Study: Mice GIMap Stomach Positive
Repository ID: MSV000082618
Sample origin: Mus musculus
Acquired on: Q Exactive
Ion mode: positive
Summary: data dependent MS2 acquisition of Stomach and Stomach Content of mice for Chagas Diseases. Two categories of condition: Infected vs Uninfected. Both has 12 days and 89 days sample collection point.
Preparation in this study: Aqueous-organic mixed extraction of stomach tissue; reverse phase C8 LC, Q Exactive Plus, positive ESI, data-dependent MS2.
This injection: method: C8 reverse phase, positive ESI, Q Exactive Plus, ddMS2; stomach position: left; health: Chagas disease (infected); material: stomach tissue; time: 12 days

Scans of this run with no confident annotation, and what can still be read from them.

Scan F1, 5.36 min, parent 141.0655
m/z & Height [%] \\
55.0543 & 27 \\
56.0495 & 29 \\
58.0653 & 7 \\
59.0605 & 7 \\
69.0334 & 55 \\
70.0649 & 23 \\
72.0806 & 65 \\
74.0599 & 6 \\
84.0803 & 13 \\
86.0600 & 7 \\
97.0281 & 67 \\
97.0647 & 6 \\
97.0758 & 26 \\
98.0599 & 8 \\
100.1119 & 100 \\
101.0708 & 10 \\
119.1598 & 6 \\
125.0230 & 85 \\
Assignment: Ion formula probably C6H9N2O2+. Some main peaks are unassigned, so the spectrum may be mixed.

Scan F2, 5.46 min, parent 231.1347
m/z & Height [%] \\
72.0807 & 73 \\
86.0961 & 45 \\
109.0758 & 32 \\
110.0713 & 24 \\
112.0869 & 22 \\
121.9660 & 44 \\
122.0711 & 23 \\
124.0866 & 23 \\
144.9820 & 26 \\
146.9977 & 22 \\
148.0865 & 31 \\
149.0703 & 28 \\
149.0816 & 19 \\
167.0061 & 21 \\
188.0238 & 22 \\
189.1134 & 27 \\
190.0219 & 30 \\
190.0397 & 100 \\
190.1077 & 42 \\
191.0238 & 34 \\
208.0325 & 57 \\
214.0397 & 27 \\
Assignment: Low-mass fragments fit 149.0816 C7H9N4+, 148.0865 C8H10N3+, 124.0866 C6H10N3+, 122.0711 C6H8N3+, 112.0869 C5H10N3+, 110.0713 C5H8N3+, 109.0758 C6H9N2+, 86.0961 C5H12N+, 72.0807 C4H10N+. Often a marker: 110.0713 (histidine immonium), 86.0961 (leucine or isoleucine immonium); isomers are possible.

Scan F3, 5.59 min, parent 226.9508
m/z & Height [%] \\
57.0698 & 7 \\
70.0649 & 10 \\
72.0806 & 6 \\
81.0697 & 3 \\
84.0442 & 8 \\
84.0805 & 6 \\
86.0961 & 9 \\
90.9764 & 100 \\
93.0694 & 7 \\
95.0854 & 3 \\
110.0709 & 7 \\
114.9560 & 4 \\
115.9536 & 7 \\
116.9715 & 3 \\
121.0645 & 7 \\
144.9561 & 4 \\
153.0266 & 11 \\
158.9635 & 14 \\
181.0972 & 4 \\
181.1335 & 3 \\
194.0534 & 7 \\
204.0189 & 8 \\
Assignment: Unknown.

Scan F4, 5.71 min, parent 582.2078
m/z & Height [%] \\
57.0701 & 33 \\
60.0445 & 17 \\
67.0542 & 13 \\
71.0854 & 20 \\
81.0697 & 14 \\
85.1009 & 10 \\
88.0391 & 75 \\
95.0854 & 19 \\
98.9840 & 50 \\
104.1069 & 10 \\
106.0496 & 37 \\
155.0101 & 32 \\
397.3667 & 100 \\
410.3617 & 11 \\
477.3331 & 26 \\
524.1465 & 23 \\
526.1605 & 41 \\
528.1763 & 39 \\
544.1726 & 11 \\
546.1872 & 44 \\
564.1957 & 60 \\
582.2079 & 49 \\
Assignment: Precursor loses 2 H2O to 546.1872, 3 H2O to 528.1763. Low-mass fragments fit 106.0496 C3H8NO3+, 104.1069 C5H14NO+, 95.0854 C7H11+, 88.0391 C3H6NO2+, 85.1009 C6H13+, 81.0697 C6H9+, 71.0854 C5H11+, 67.0542 C5H7+, 60.0445 C2H6NO+, 57.0701 C4H9+.

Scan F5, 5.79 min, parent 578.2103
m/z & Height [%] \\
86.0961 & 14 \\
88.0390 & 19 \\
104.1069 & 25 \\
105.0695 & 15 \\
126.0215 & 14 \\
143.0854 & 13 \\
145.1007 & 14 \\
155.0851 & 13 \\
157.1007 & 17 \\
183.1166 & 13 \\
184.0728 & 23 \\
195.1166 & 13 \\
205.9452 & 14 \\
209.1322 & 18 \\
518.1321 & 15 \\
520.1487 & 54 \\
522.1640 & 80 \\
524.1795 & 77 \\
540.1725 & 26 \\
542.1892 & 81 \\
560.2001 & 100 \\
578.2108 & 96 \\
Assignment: Precursor loses H2O to 560.2001, 2 H2O to 542.1892, 3 H2O to 524.1795. Low-mass fragments fit 157.1007 C12H13+, 155.0851 C12H11+, 145.1007 C11H13+, 143.0854 C11H11+, 105.0695 C8H9+, 104.1069 C5H14NO+, 88.0390 C3H6NO2+, 86.0961 C5H12N+. Often a marker: 104.1069 (choline); isomers are possible. Candidate ion formulas, none certain: C30H32N3O9+ (85% of fragment height).

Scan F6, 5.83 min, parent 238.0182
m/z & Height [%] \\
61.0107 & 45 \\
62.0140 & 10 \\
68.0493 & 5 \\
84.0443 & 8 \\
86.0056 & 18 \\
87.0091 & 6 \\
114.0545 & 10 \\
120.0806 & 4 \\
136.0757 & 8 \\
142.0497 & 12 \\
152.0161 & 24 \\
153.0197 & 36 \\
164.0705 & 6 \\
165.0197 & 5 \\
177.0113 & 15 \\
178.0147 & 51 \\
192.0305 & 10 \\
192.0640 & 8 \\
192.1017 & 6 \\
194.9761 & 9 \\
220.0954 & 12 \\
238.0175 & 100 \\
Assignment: Ion formula C10H9N2OS2+; adduct and structure open. What was isolated is the M+1 isotope of that ion.

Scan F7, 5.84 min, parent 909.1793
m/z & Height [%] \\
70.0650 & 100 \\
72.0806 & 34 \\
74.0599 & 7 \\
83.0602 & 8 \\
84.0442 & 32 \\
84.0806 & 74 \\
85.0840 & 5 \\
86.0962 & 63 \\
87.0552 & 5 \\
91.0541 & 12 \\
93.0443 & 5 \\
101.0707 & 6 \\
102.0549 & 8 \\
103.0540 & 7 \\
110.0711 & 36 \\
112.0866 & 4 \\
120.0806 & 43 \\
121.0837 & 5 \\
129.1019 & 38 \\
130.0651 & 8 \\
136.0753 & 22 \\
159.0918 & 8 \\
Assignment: Low-mass fragments fit 159.0918 C10H11N2+, 136.0753 C8H10NO+, 130.0651 C9H8N+, 129.1019 C6H13N2O+, 120.0806 C8H10N+, 110.0711 C5H8N3+, 103.0540 C8H7+, 102.0549 C4H8NO2+, 101.0707 C4H9N2O+, 91.0541 C7H7+, 87.0552 C3H7N2O+, 86.0962 C5H12N+, 84.0806 C5H10N+, 84.0442 C4H6NO+, 83.0602 C4H7N2+, 74.0599 C3H8NO+, 72.0806 C4H10N+, 70.0650 C4H8N+. Often a marker: 136.0753 (tyrosine immonium), 120.0806 (phenylalanine immonium), 110.0711 (histidine immonium); isomers are possible.

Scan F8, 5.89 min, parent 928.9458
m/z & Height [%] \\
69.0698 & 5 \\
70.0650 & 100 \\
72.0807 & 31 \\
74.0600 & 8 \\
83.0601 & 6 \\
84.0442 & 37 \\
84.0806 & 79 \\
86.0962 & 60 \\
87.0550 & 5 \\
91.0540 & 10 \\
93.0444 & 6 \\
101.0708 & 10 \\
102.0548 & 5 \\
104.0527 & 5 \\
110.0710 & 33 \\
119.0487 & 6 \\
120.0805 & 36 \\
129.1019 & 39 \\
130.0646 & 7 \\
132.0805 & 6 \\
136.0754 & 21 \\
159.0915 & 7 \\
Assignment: Low-mass fragments fit 159.0915 C10H11N2+, 136.0754 C8H10NO+, 132.0805 C9H10N+, 130.0646 C9H8N+, 129.1019 C6H13N2O+, 120.0805 C8H10N+, 110.0710 C5H8N3+, 102.0548 C4H8NO2+, 101.0708 C4H9N2O+, 93.0444 C5H5N2+, 91.0540 C7H7+, 87.0550 C3H7N2O+, 86.0962 C5H12N+, 84.0806 C5H10N+, 84.0442 C4H6NO+, 83.0601 C4H7N2+, 74.0600 C3H8NO+, 72.0807 C4H10N+, 70.0650 C4H8N+, 69.0698 C5H9+. Often a marker: 136.0754 (tyrosine immonium), 120.0805 (phenylalanine immonium), 110.0710 (histidine immonium); isomers are possible.

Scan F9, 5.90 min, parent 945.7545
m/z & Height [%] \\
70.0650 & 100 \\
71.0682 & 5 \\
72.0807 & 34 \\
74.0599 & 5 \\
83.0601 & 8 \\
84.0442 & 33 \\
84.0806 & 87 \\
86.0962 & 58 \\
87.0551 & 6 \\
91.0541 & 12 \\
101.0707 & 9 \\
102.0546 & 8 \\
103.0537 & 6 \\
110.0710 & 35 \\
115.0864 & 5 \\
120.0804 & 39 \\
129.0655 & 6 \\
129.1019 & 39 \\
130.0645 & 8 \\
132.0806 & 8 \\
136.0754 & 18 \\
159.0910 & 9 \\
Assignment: Low-mass fragments fit 159.0910 C10H11N2+, 136.0754 C8H10NO+, 132.0806 C9H10N+, 130.0645 C9H8N+, 129.1019 C6H13N2O+, 129.0655 C5H9N2O2+, 120.0804 C8H10N+, 110.0710 C5H8N3+, 103.0537 C8H7+, 102.0546 C4H8NO2+, 101.0707 C4H9N2O+, 91.0541 C7H7+, 87.0551 C3H7N2O+, 86.0962 C5H12N+, 84.0806 C5H10N+, 84.0442 C4H6NO+, 83.0601 C4H7N2+, 74.0599 C3H8NO+, 72.0807 C4H10N+, 70.0650 C4H8N+. Often a marker: 136.0754 (tyrosine immonium), 120.0804 (phenylalanine immonium), 110.0710 (histidine immonium); isomers are possible.

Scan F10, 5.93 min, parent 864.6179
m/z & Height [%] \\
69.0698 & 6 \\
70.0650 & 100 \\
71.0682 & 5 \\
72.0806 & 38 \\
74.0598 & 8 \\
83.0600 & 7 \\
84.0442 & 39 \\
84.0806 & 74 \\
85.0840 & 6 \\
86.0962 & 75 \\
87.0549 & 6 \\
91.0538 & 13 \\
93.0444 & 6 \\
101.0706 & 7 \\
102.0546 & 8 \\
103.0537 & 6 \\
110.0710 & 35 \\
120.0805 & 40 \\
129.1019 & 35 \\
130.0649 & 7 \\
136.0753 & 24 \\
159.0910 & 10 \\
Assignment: Low-mass fragments fit 159.0910 C10H11N2+, 136.0753 C8H10NO+, 130.0649 C9H8N+, 129.1019 C6H13N2O+, 120.0805 C8H10N+, 110.0710 C5H8N3+, 103.0537 C8H7+, 102.0546 C4H8NO2+, 101.0706 C4H9N2O+, 93.0444 C5H5N2+, 91.0538 C7H7+, 87.0549 C3H7N2O+, 86.0962 C5H12N+, 84.0806 C5H10N+, 84.0442 C4H6NO+, 83.0600 C4H7N2+, 74.0598 C3H8NO+, 72.0806 C4H10N+, 70.0650 C4H8N+, 69.0698 C5H9+. Often a marker: 136.0753 (tyrosine immonium), 120.0805 (phenylalanine immonium), 110.0710 (histidine immonium); isomers are possible.

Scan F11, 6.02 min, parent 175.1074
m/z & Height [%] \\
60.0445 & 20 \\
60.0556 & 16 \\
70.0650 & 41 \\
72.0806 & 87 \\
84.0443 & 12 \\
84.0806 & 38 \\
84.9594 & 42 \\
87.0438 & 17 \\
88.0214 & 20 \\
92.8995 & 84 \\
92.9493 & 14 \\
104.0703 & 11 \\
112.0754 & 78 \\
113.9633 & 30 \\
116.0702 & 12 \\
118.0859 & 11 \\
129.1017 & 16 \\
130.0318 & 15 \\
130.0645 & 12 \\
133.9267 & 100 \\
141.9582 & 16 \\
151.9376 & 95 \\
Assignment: C7H15N2O3+; most likely C7H14N2O3 as [M+H]+. No structure assigned.

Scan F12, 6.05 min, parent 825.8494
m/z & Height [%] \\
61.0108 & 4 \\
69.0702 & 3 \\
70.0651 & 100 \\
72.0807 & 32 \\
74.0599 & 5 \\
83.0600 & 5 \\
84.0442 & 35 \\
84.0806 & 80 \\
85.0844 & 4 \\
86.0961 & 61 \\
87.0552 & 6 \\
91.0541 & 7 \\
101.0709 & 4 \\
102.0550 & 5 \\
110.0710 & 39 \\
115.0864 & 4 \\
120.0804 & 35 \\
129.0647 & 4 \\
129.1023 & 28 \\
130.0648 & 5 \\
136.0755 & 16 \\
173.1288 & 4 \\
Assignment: Low-mass fragments fit 136.0755 C8H10NO+, 129.1023 C6H13N2O+, 120.0804 C8H10N+, 110.0710 C5H8N3+, 102.0550 C4H8NO2+, 91.0541 C7H7+, 87.0552 C3H7N2O+, 86.0961 C5H12N+, 84.0806 C5H10N+, 84.0442 C4H6NO+, 83.0600 C4H7N2+, 72.0807 C4H10N+, 70.0651 C4H8N+. Often a marker: 136.0755 (tyrosine immonium), 120.0804 (phenylalanine immonium), 110.0710 (histidine immonium); isomers are possible.

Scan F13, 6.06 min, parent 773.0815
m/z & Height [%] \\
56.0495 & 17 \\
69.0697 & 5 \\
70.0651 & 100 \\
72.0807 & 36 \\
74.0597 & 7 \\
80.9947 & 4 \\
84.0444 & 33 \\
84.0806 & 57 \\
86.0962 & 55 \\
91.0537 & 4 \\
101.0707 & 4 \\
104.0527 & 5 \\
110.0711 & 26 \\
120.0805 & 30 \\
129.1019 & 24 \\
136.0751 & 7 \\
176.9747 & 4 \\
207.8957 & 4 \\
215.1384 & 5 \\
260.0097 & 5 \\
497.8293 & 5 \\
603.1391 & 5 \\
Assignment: Low-mass fragments fit 136.0751 C8H10NO+, 129.1019 C6H13N2O+, 120.0805 C8H10N+, 110.0711 C5H8N3+, 86.0962 C5H12N+, 84.0806 C5H10N+, 84.0444 C4H6NO+, 74.0597 C3H8NO+, 72.0807 C4H10N+, 70.0651 C4H8N+, 56.0495 C3H6N+. Often a marker: 120.0805 (phenylalanine immonium), 110.0711 (histidine immonium), 86.0962 (leucine or isoleucine immonium); isomers are possible.

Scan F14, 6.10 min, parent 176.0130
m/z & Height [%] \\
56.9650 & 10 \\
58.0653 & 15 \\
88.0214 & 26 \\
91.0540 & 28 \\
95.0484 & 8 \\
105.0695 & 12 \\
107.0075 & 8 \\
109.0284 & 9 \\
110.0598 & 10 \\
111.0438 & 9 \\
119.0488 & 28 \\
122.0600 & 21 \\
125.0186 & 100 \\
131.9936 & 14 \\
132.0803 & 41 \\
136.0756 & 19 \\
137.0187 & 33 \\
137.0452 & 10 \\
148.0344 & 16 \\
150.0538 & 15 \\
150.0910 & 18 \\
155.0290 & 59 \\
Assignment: Low-mass fragments fit 111.0438 C6H7O2+.

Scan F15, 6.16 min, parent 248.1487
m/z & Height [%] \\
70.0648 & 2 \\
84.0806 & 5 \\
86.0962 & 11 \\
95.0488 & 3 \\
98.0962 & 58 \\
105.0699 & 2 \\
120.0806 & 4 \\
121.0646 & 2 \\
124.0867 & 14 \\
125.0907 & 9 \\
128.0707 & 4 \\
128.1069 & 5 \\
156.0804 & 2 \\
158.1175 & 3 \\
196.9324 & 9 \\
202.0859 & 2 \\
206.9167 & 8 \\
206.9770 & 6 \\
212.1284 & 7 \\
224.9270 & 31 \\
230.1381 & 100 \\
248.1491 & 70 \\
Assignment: C11H22NO5+; most likely C11H21NO5 as [M+H]+. No structure assigned.
Peak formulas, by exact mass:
  m/z 84.0806 C5H10N+
  m/z 86.0962 C5H12N+
  m/z 98.0962 C6H12N+
  m/z 120.0806 C8H10N+
  m/z 128.0707 C6H10NO2+
  m/z 128.1069 C7H14NO+
  m/z 212.1284 C11H18NO3+ loss of 2 H2O
  m/z 230.1381 C11H20NO4+ loss of H2O
  m/z 248.1491 C11H22NO5+ (precursor)
Chance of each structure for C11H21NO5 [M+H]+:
  OCC1OC(O)(CN2CCCCC2)C(O)C1O (0.28)
  2-(piperidin-1-ylmethyl)oxane-2,3,4,5-tetrol, OC1COC(O)(CN2CCCCC2)C(O)C1O (0.12)
  OCC1(O)OC(CN2CCCCC2)C(O)C1O (0.06)
  OC1OC(CN2CCCCC2)C(O)C(O)C1O (in silico) (0.04)
  not listed (0.50)
